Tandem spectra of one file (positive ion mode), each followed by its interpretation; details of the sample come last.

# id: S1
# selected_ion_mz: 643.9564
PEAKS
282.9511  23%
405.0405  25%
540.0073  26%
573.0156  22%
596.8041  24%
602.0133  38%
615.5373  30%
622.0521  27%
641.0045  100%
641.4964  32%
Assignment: Likely inorganic or metal-containing ion. It comes off at 134 s.

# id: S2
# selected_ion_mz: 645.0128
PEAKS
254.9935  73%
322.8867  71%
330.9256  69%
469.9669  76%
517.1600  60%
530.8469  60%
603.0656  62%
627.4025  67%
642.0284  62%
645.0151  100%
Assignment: Likely inorganic or metal-containing ion. It comes off at 153 s.

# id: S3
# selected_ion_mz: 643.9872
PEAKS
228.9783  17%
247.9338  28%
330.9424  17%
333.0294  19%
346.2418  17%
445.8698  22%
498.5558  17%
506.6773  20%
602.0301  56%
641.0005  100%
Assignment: Likely inorganic or metal-containing ion. It comes off at 154 s.

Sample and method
Source: Homo sapiens
Mass spectrometer: maXis impact HD
Study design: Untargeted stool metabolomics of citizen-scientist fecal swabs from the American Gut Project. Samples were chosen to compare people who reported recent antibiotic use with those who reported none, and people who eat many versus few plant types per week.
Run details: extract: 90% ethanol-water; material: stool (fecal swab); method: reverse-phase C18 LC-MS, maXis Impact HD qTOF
Study: American Gut Phase 1 - Metabolomics
